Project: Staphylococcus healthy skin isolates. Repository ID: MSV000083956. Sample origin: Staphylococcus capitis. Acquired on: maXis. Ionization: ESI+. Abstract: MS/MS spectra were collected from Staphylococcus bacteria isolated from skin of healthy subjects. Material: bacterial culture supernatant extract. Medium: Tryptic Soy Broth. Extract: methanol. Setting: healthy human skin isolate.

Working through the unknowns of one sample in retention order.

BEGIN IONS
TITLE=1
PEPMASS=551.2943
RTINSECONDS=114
110.0725 14
155.0934 5 C6H11N4O+
185.0916 4 C8H13N2O3+
186.0878 7 C7H12N3O3+
227.1116 8
244.1310 5
248.1129 5
249.1004 11
250.1050 3
261.1239 6
266.1261 24
288.1096 6
292.1276 4
299.1714 9
305.1341 4
323.1456 14
408.2380 6
436.2314 16
548.2655 15
549.2526 6
549.2875 5
551.2923 100
END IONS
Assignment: Likely formula C24H38N8O7 ([M+H]+, ion C24H39N8O7+). A better scan would help confirm this. Confidence 0.81.
Ranked candidates for C24H38N8O7 [M+H]+: CCC(C)C(NC(=O)CNC(=O)C(CCC(N)=O)NC(=O)C(N)Cc1cnc[nH]1)C(=O)N1CCCC1C(=O)O (in silico): 0.07 | CC(C)CC(NC(=O)CNC(=O)C(CCC(N)=O)NC(=O)C(N)Cc1cnc[nH]1)C(=O)N1CCCC1C(=O)O (in silico): 0.03 | none of these: 0.90

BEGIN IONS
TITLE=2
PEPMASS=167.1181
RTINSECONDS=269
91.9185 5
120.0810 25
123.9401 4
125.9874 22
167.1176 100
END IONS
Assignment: Best ion formula, uncertain: C9H15N2O+.

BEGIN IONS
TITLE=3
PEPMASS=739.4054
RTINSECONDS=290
116.0653 11
120.0832 14
173.0976 12 C12H13O+
187.0814 9 C6H11N4O3+
188.0396 17
189.0590 12
189.0830 9
211.1475 12 C16H19+
221.1603 15 C8H21N4O3+
229.1554 100 C11H21N2O3+
230.1528 16 C15H20NO+
249.1303 11
255.1108 12
269.1365 11
273.1385 31
357.1980 10
366.2273 10
399.1893 9
511.2487 18
522.2284 11
636.2415 9
739.4098 36 C37H55N8O8+ (precursor)
END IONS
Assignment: Best ion formula, uncertain: C37H55N8O8+. A better scan would help confirm this. Confidence 0.72.

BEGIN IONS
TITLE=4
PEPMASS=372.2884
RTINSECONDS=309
95.0862 6 C7H11+
109.1046 6
120.0812 6 C8H10N+
129.0950 6
130.1062 7
158.0432 7 C6H8NO4+
159.0789 52
177.1104 6
183.8003 5
194.8808 5
234.1251 5
287.2121 6 C18H27N2O+ loss of CH11NO3
338.2650 5
353.2838 5
354.0774 6
355.1693 8
355.2580 100 C19H35N2O4+ loss of NH3
356.1799 5
356.2599 22
365.0314 5
369.0700 5
372.2899 14
END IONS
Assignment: Likely formula C19H37N3O4 ([M+H]+, ion C19H38N3O4+). A better scan would help confirm this. Confidence 0.81.

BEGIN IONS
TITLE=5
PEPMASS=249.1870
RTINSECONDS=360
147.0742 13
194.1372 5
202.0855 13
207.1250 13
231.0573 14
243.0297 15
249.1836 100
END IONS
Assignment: Best ion formula, uncertain: C16H25O2+. A better scan would help confirm this.

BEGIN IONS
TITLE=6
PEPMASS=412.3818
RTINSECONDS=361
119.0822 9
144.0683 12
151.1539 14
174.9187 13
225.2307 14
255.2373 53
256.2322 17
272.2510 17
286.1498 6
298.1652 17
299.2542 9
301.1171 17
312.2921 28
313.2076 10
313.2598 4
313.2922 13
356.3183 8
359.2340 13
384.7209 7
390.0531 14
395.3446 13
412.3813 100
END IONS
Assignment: Best ion formula, uncertain: C25H50NO3+. A better scan would help confirm this. Some main peaks are unassigned, so the spectrum may be mixed.
